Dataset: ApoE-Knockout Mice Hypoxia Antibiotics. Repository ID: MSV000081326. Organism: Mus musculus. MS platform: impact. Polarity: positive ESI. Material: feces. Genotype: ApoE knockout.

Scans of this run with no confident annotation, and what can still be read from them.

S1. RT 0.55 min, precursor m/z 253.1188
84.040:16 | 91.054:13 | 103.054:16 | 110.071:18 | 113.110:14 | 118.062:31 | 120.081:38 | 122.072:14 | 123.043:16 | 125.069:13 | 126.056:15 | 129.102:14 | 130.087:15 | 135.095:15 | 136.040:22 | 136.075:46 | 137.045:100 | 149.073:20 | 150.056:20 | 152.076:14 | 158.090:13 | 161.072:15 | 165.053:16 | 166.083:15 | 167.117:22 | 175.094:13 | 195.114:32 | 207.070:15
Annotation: Mass differences fit C3H2O3 to 167.117. By mass alone: 130.087 C6H12NO2+, 126.056 C6H8NO2+, 120.081 C8H10N+, 103.054 C8H7+, 91.054 C7H7+. Often a marker: 120.081 (phenylalanine immonium); isomers are possible. No confident formula. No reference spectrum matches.

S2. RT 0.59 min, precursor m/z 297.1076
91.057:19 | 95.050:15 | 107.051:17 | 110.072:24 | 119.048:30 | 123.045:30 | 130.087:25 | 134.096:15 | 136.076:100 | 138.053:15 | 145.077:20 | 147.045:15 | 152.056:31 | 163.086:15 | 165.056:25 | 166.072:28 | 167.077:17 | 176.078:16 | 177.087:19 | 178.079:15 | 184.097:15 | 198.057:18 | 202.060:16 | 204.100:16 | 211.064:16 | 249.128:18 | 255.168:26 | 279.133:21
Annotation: Ion formula probably C13H17N2O6+.
Candidates for C13H16N2O6 [M+H]+, with the chance of each: Aspartyltyrosine, NC(CC(=O)O)C(=O)NC(Cc1ccc(O)cc1)C(=O)O 0.35; Tyrosyl-Aspartate, NC(Cc1ccc(O)cc1)C(=O)NC(CC(=O)O)C(=O)O 0.06; something else 0.59
Fragment ions: 204.100 C12H14NO2+ loss of CH3NO4; 184.097 C9H14NO3+; 177.087 C6H13N2O4+; 166.072 C5H12NO5+; 165.056 C12H7N+•; 163.086 C9H11N2O+; 147.045 C9H7O2+; 136.076 C8H10NO+; 134.096 C9H12N+; 130.087 C6H12NO2+; 123.045 C7H7O2+; 119.048 C8H7O+; 95.050 C6H7O+

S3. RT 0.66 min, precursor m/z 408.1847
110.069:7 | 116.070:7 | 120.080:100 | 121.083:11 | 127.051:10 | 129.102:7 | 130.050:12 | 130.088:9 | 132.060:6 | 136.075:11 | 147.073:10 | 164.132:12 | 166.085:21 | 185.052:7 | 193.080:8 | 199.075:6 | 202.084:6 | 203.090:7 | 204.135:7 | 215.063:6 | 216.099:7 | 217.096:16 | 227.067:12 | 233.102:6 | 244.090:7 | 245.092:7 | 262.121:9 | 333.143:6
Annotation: C16H27N5NaO6+; most likely C16H27N5O6 as [M+Na]+. No structure assigned. Another ion of the same compound would help confirm this.
Fragment ions: 333.143 C15H22N2NaO5+ loss of CH5N3O; 245.092 C13H13N2O3+; 244.090 C7H15N3NaO5+; 217.096 C12H13N2O2+; 215.063 C6H12N2NaO5+; 202.084 C10H13NNaO2+; 199.075 C13H11O2+; 166.085 C9H12NO2+; 164.132 C10H16N2+•; 136.075 C8H10NO+; 130.050 C5H8NO3+; 129.102 C6H13N2O+; 120.080 C8H10N+; 116.070 C5H10NO2+; 110.069 C3H9N3Na+

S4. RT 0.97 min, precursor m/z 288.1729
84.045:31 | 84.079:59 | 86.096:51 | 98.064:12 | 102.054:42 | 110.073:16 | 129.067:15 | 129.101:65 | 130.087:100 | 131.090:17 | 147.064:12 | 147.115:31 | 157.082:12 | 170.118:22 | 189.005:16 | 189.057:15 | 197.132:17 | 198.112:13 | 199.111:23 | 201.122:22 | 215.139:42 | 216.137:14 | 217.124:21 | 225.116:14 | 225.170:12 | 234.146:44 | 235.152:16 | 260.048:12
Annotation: By mass alone: 170.118 C9H16NO2+, 130.087 C6H12NO2+, 102.054 C4H8NO2+, 86.096 C5H12N+, 84.045 C4H6NO+. Often a marker: 86.096 (leucine or isoleucine immonium), 84.045 (glutamate or glutamine fragment); isomers are possible. No confident formula. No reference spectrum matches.

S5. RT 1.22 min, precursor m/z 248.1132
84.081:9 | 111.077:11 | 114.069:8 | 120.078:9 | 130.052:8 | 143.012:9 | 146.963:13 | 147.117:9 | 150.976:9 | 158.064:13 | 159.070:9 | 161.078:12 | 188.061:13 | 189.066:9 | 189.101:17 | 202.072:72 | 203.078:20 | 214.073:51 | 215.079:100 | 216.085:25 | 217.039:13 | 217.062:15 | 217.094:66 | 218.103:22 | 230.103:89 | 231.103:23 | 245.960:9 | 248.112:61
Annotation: Ion formula probably C11H14N5O2+.
Fragment ions: 248.112 C11H14N5O2+ precursor; 230.103 C11H12N5O+ loss of H2O; 218.103 C10H12N5O+ loss of CH2O; 215.079 C10H9N5O+•; 214.073 C10H8N5O+ loss of CH6O; 202.072 C9H8N5O+ loss of C2H6O; 189.101 C9H11N5+•; 189.066 C10H9N2O2+ loss of CH5N3; 84.081 C5H10N+

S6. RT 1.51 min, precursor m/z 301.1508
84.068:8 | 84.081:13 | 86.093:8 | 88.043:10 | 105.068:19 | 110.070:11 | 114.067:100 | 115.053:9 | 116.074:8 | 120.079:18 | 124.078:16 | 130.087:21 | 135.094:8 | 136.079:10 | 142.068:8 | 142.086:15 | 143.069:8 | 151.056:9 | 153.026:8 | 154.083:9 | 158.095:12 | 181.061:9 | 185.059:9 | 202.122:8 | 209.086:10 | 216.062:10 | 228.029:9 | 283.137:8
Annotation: By mass alone: 142.086 C7H12NO2+, 84.081 C5H10N+. No confident formula. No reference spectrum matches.

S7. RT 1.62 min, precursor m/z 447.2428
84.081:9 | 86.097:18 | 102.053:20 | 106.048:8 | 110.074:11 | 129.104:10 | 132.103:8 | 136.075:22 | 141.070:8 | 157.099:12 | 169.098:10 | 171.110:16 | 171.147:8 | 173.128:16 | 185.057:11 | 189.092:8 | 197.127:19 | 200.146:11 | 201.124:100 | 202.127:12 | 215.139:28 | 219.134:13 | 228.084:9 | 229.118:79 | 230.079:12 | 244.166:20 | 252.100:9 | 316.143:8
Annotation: Mass differences fit C8H13NO5 to 244.166. By mass alone: 141.070 C11H9+, 132.103 C6H14NO2+, 86.097 C5H12N+, 84.081 C5H10N+. Often a marker: 86.097 (leucine or isoleucine immonium); isomers are possible. No confident formula. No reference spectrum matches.

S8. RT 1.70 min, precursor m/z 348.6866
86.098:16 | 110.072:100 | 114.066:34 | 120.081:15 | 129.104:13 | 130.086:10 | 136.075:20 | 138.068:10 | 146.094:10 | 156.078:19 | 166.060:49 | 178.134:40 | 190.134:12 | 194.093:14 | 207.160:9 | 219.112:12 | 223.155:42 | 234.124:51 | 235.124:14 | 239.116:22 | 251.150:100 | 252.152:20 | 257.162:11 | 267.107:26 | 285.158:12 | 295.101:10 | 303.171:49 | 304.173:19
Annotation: By mass alone: 120.081 C8H10N+, 114.066 C4H8N3O+. No confident formula. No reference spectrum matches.

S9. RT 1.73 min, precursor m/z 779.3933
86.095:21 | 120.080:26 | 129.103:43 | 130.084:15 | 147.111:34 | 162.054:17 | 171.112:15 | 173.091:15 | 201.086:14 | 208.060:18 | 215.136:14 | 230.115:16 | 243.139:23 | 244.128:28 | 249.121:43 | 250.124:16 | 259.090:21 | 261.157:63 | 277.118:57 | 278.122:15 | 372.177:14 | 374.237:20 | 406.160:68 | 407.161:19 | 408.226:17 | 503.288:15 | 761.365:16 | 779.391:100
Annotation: By mass alone: 173.091 C7H13N2O3+, 129.103 C6H13N2O+, 120.080 C8H10N+, 86.095 C5H12N+. Often a marker: 120.080 (phenylalanine immonium), 86.095 (leucine or isoleucine immonium); isomers are possible. No confident formula. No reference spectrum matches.

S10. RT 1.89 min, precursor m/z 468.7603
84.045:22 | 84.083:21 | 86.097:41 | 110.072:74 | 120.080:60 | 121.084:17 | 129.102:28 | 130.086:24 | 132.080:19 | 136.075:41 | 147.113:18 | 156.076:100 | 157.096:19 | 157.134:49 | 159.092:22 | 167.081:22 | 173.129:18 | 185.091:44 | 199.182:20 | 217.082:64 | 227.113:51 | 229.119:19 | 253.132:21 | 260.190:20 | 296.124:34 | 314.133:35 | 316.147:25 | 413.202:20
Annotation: By mass alone: 157.134 C8H17N2O+, 156.076 C6H10N3O2+, 132.080 C9H10N+, 120.080 C8H10N+, 86.097 C5H12N+, 84.045 C4H6NO+. Often a marker: 120.080 (phenylalanine immonium), 86.097 (leucine or isoleucine immonium), 84.045 (glutamate or glutamine fragment); isomers are possible. No confident formula. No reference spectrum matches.

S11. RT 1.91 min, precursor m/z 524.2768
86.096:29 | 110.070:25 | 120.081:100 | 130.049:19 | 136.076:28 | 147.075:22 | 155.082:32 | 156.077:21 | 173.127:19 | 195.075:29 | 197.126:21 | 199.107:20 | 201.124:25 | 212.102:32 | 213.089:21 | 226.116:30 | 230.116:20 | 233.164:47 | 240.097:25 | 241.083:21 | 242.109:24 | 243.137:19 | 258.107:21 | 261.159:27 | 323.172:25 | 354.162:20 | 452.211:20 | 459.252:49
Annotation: By mass alone: 136.076 C8H10NO+, 130.049 C5H8NO3+, 120.081 C8H10N+, 86.096 C5H12N+. Often a marker: 136.076 (tyrosine immonium), 120.081 (phenylalanine immonium), 86.096 (leucine or isoleucine immonium); isomers are possible. No confident formula. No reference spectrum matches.

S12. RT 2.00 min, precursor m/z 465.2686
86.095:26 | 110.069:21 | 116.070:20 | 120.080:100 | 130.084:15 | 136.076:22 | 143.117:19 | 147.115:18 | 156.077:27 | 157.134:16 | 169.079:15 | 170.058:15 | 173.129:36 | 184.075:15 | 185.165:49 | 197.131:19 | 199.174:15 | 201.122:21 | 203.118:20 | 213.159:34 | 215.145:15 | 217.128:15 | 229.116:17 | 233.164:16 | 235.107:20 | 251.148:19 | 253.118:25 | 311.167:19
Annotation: C23H37N4O6+; most likely C23H36N4O6 as [M+H]+. No structure assigned. Likely class: Polypeptides. This scan alone may not settle the call.
Candidates for C23H36N4O6 [M+H]+, with the chance of each: CC(C)CC(NC(=O)C(N)C(C)C)C(=O)NC(Cc1ccccc1)C(=O)NC(CO)C(=O)O (in silico) 0.12; CCC(C)C(NC(=O)C(N)C(C)C)C(=O)NC(Cc1ccccc1)C(=O)NC(CO)C(=O)O (in silico) 0.05; something else 0.83
Fragment ions: 253.118 C12H17N2O4+; 251.148 C11H23O6+; 235.107 C12H15N2O3+; 233.164 C14H21N2O+; 217.128 C8H17N4O3+; 213.159 C11H21N2O2+; 203.118 C12H15N2O+; 201.122 C9H17N2O3+; 185.165 C10H21N2O+; 184.075 C12H10NO+; 173.129 C8H17N2O2+; 157.134 C8H17N2O+; 156.077 C6H10N3O2+; 143.117 C7H15N2O+; 136.076 C8H10NO+; 120.080 C8H10N+; 116.070 C5H10NO2+; 86.095 C5H12N+

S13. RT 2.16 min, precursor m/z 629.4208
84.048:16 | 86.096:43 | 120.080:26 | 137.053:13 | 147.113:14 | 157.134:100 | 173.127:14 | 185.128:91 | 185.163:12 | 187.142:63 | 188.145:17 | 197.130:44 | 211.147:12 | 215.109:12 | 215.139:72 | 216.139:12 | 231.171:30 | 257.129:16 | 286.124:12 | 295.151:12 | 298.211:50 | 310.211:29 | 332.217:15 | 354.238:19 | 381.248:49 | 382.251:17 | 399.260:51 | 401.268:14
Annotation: C30H57N6O8+; most likely C30H56N6O8 as [M+H]+. No structure assigned.
Fragment ions: 399.260 C19H35N4O5+; 354.238 C18H32N3O4+; 332.217 C15H30N3O5+; 298.211 C15H28N3O3+; 257.129 C15H17N2O2+; 231.171 C11H23N2O3+; 216.139 C14H18NO+; 215.139 C10H19N2O3+; 211.147 C16H19+; 185.128 C9H17N2O2+; 173.127 C8H17N2O2+; 157.134 C8H17N2O+; 147.113 C6H15N2O2+; 120.080 C8H10N+; 86.096 C5H12N+

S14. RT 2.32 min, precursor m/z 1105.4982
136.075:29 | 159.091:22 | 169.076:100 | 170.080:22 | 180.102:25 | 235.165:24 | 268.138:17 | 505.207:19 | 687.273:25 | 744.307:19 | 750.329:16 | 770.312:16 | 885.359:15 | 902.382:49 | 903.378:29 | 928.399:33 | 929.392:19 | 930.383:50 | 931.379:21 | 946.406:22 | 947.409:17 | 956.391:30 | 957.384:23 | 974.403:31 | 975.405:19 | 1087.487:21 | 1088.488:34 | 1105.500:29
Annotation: Mass differences fit H2O to 1087.487. By mass alone: 159.091 C10H11N2+. Often a marker: 159.091 (tryptophan immonium); isomers are possible. No confident formula. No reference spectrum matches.

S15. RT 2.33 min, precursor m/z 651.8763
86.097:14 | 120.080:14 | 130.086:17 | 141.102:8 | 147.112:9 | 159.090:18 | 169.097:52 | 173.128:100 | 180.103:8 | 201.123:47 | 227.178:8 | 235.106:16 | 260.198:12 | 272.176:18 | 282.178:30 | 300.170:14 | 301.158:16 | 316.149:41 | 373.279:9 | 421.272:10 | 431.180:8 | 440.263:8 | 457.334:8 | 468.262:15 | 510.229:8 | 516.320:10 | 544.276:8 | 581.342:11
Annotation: By mass alone: 147.112 C6H15N2O2+, 141.102 C7H13N2O+, 130.086 C6H12NO2+, 120.080 C8H10N+, 86.097 C5H12N+. No confident formula. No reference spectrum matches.

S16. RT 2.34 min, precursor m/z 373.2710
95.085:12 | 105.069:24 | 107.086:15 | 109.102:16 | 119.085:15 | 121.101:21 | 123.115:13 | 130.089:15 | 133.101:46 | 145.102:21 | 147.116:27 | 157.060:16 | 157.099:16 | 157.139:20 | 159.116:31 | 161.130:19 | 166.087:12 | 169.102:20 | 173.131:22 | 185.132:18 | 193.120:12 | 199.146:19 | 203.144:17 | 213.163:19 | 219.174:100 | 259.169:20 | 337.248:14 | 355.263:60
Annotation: Ion formula probably C24H37O3+.
Fragment ions: 355.263 C24H35O2+ loss of H2O; 259.169 C17H23O2+; 219.174 C15H23O+; 213.163 C16H21+; 185.132 C14H17+; 169.102 C13H13+; 159.116 C12H15+; 147.116 C11H15+; 145.102 C11H13+; 133.101 C10H13+; 121.101 C9H13+; 119.085 C9H11+; 109.102 C8H13+; 107.086 C8H11+; 105.069 C8H9+; 95.085 C7H11+

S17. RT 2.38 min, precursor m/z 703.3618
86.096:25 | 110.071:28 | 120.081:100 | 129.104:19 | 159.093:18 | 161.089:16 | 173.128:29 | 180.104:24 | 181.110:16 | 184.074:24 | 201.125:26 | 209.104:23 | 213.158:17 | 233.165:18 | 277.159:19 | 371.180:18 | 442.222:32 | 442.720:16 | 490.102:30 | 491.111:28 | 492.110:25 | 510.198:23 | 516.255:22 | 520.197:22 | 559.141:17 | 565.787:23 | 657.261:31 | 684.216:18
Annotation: By mass alone: 120.081 C8H10N+, 86.096 C5H12N+. Often a marker: 120.081 (phenylalanine immonium); isomers are possible. No confident formula. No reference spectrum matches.

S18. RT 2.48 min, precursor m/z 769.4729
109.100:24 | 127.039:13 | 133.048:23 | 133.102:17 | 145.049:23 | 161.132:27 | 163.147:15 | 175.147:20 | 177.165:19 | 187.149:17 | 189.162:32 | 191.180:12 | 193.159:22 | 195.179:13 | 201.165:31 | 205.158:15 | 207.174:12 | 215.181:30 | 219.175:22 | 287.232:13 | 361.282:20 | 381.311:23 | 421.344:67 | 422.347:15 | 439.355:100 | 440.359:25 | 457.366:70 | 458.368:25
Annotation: C41H69O13+; most likely C41H68O13 as [M+H]+. No structure assigned. Likely class: Prenol lipids.
Fragment ions: 457.366 C30H49O3+; 439.355 C30H47O2+; 421.344 C30H45O+; 219.175 C15H23O+; 207.174 C14H23O+; 205.158 C14H21O+; 201.165 C15H21+; 193.159 C13H21O+; 191.180 C14H23+; 189.162 C14H21+; 175.147 C13H19+; 163.147 C12H19+; 161.132 C12H17+; 145.049 C6H9O4+; 127.039 C6H7O3+

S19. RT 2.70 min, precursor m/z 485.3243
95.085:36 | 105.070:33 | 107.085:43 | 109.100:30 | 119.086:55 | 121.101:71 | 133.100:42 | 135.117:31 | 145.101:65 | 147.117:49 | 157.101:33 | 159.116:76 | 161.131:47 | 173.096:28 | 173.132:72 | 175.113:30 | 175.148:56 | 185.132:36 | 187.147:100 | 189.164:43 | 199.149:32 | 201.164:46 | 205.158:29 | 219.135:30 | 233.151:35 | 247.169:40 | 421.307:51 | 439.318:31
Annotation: C30H45O5+; most likely C30H44O5 as [M+H]+. No structure assigned.
Fragment ions: 439.318 C29H43O3+ loss of CH2O2; 421.307 C29H41O2+ loss of CH2O2 + H2O; 247.169 C16H23O2+; 205.158 C14H21O+; 201.164 C15H21+; 199.149 C15H19+; 189.164 C14H21+; 185.132 C14H17+; 175.148 C13H19+; 173.132 C13H17+; 173.096 C12H13O+; 161.131 C12H17+; 159.116 C12H15+; 157.101 C12H13+; 147.117 C11H15+; 145.101 C11H13+; 135.117 C10H15+; 121.101 C9H13+; 119.086 C9H11+; 107.085 C8H11+; 105.070 C8H9+; 95.085 C7H11+
